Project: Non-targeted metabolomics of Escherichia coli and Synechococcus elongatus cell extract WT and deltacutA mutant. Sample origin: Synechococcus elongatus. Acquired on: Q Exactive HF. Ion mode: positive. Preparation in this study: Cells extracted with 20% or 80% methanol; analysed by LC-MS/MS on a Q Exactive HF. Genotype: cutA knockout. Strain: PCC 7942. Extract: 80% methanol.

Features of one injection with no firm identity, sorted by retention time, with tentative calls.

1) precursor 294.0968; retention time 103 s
# LARGE (>50%)
119.0492 [C8H7O+]; 123.0440 [C7H7O2+]; 130.0499 [C5H8NO3+]; 147.0438 [C9H7O2+]; 165.0544 [C9H9O3+]; 248.0913 [C13H14NO4+ (loss of CH2O2)]
# MEDIUM (10-50%)
136.0755 [C8H10NO+]; 202.0860 [C12H12NO2+ (loss of C2H4O4)]; 294.0964 [precursor]
# SMALL (<10%)
84.0446 [C4H6NO+]; 85.0285 [C4H5O2+]; 91.0543 [C7H7+]; 95.0496 [C6H7O+]; 121.0643 [C8H9O+]; 137.0592 [C8H9O2+]
ID: Likely formula C14H15NO6 ([M+H]+, ion C14H16NO6+). Class: Carboxylic acids and derivatives.
Structure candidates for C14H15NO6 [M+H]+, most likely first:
O=C(O)C1CC(=O)N(C(Cc2ccc(O)cc2)C(=O)O)C1: 22%
O=C(O)C1CCC(=O)N1C(Cc1ccc(O)cc1)C(=O)O (in silico): 15%
none of these: 63%

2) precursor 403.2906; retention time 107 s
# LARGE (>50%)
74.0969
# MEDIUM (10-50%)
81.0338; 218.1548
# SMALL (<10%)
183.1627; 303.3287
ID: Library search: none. Ranked ion formulas (unconfirmed): C19H39N4O5+, score 0.35. Fragments with one fitting formula: 81.0338 C5H5O+, 74.0969 C4H12N+.

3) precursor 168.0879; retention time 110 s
# LARGE (>50%)
151.0612 [C6H7N4O+ (loss of NH3)]
# MEDIUM (10-50%)
109.0510 [C4H5N4+ (loss of C2H5NO)]; 111.0430 [C4H5N3O+•]; 126.0661 [C5H8N3O+ (loss of CH2N2)]; 127.0614 [C4H7N4O+ (loss of C2H3N)]; 136.0378 [C5H4N4O+•]; 136.0615 [C5H6N5+ (loss of CH4O)]; 153.0644 [C5H7N5O+•]; 168.0880 [precursor]
ID: Likely formula C6H9N5O ([M+H]+, ion C6H10N5O+).
Structure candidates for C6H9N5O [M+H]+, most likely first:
COC1=C2NC=NC2N=C(N)N1 (in silico): 10%
none of these: 90%

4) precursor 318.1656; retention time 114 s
# LARGE (>50%)
86.0969 [C5H12N+]
# MEDIUM (10-50%)
84.0451 [C4H6NO+]; 189.1232 [C8H17N2O3+]
# SMALL (<10%)
97.1015 [C7H13+]; 155.1623
ID: Ion formula probably C13H24N3O6+.
Structure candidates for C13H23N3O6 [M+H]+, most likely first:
Leu-Gly-Glu, CC(C)CC(N)C(=O)NCC(=O)NC(CCC(=O)O)C(=O)O: 12%
gamma-Glu-Leu-Gly, CC(C)CC(NC(=O)CCC(N)C(=O)O)C(=O)NCC(=O)O: 4%
Leu-Glu-Gly, CC(C)CC(N)C(=O)NC(CCC(=O)O)C(=O)NCC(=O)O: 4%
none of these: 80%

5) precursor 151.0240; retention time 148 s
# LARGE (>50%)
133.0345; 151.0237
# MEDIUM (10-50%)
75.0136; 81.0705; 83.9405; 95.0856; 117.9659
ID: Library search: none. Formula: undetermined.

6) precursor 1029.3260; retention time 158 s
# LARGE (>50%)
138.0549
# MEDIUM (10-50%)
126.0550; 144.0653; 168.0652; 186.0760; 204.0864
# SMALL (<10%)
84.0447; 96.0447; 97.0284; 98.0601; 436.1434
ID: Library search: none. Formula: undetermined. Fragments with one fitting formula: 144.0653 C6H10NO3+, 138.0549 C7H8NO2+, 126.0550 C6H8NO2+, 98.0601 C5H8NO+, 84.0447 C4H6NO+.

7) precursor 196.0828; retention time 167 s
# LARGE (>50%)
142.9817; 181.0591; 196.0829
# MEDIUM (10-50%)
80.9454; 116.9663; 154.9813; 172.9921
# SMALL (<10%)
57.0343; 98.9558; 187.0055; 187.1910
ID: The ion is C7H10N5O2+. May be an in-source fragment.

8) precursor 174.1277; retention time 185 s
# LARGE (>50%)
174.1275 [precursor]
# MEDIUM (10-50%)
118.0650 [C8H8N+ (loss of C4H8)]; 132.0806 [C9H10N+ (loss of C3H6)]
# SMALL (<10%)
57.0340; 57.0704 [C4H9+]; 88.0216; 132.0657; 144.0804 [C10H10N+ (loss of C2H6)]; 145.0884 [C10H11N+•]; 146.0600; 146.0805; 158.0957; 159.1045 [C11H13N+•]
ID: [M+H]+ of C12H15N; probably 2,2,4-Trimethyl-1,2-dihydroquinoline, CC1=CC(C)(C)Nc2ccccc21 or a near isomer.
Structure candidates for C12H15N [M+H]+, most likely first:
2,2,4-Trimethyl-1,2-dihydroquinoline, CC1=CC(C)(C)Nc2ccccc21: 38%
none of these: 62%

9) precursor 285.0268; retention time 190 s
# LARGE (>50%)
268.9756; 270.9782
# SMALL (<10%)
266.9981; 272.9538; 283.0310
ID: Reads as inorganic or metal-containing ion.

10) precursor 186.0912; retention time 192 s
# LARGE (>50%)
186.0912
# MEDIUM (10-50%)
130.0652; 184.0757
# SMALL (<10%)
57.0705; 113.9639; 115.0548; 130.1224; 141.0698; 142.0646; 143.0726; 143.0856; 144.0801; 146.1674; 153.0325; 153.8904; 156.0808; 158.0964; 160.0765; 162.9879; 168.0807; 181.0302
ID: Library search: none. Ranked ion formulas (unconfirmed): C12H12NO+, score 0.96. Under C12H12NO+: peaks explained: 168.0807 C12H10N+, 160.0765 C10H10NO+, 158.0964 C11H12N+, 156.0808 C11H10N+, 144.0801 C10H10N+, 143.0856 C11H11+, 142.0646 C10H8N+, 141.0698 C11H9+, 130.0652 C9H8N+, 115.0548 C9H7+. Mass differences fit H2O to 168.0807, CO to 158.0964, CH2O to 156.0808, CH3NO to 141.0698.

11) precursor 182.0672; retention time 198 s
# LARGE (>50%)
154.0723 [C5H8N5O+ (loss of CO)]; 182.0673 [precursor]
# MEDIUM (10-50%)
116.9665; 139.9821
# SMALL (<10%)
126.0773; 137.0455 [C5H5N4O+ (loss of CH3NO)]
ID: Likely formula C6H7N5O2 ([M+H]+, ion C6H8N5O2+).
Structure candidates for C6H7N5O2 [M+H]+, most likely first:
2-amino-4a,5,7,8-tetrahydropteridine-4,6-dione, NC1=NC(=O)C2NC(=O)CNC2=N1: 11%
Nc1ncnc(NC=O)c1NC=O (in silico): 5%
Nc1nc(=O)c2c(c(=O)[nH]1)NCN2: 4%
2-amino-9-methyl-1,7-dihydropurine-6,8-dione, Cn1c(=O)[nH]c2c(=O)[nH]c(N)nc21: 3%
none of these: 77%

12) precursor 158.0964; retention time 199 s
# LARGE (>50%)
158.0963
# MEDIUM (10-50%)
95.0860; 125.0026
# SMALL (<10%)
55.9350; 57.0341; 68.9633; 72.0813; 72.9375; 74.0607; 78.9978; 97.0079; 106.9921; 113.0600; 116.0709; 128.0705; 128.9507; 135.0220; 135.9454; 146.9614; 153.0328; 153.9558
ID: The ion is C11H12N+. May be an in-source fragment.

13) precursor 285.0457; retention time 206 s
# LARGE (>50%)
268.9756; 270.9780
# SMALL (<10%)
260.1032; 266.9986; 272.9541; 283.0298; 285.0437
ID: Reads as inorganic or metal-containing ion.

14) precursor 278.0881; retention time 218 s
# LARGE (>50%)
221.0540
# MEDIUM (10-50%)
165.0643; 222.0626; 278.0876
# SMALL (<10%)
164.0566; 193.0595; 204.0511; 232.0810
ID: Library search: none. Ranked ion formulas (unconfirmed): C11H20NO3S2+, score 0.69. If right, neutral C11H19NO3S2, [M+H]+. Under C11H20NO3S2+: main product ions: 222.0626 C8H16NO2S2+, 204.0511 C8H14NOS2+, 164.0566 C6H14NS2+.

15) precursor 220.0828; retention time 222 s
# LARGE (>50%)
220.0827 [precursor]
# MEDIUM (10-50%)
175.0613 [C8H7N4O+ (loss of CH3NO)]; 185.0458 [C9H5N4O+ (loss of H2O + NH3)]; 192.0877 [C8H10N5O+ (loss of CO)]; 202.0721 [C9H8N5O+ (loss of H2O)]
# SMALL (<10%)
55.0192; 130.0401 [C7H4N3+ (loss of C2H6N2O2)]; 132.0557 [C7H6N3+ (loss of C2H4N2O2)]; 134.0710 [C7H8N3+ (loss of C2H2N2O2)]; 150.0659 [C7H8N3O+ (loss of C2H2N2O)]; 159.0665 [C8H7N4+ (loss of CH3NO2)]; 160.0499 [C8H6N3O+ (loss of CH4N2O)]; 164.0564 [C6H6N5O+ (loss of C3H4O)]; 165.0772 [C7H9N4O+ (loss of C2HNO)]; 177.0767 [C8H9N4O+ (loss of HNCO)]; 178.0730 [C7H8N5O+ (loss of C2H2O)]; 193.0718 [C8H9N4O2+ (loss of HCN)]; 203.0566 [C9H7N4O2+ (loss of NH3)]; 205.1596
ID: [M+H]+ of C9H9N5O2; probably 2-amino-6-propanoyl-3H-pteridin-4-one, CCC(=O)c1cnc2nc(N)[nH]c(=O)c2n1 or a near isomer. Class: Pteridines and derivatives.
Structure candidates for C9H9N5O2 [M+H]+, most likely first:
2-amino-6-propanoyl-3H-pteridin-4-one, CCC(=O)c1cnc2nc(N)[nH]c(=O)c2n1: 47%
Nc1nc2n[nH]c(CC#CCO)c2c(=O)[nH]1: 7%
none of these: 46%
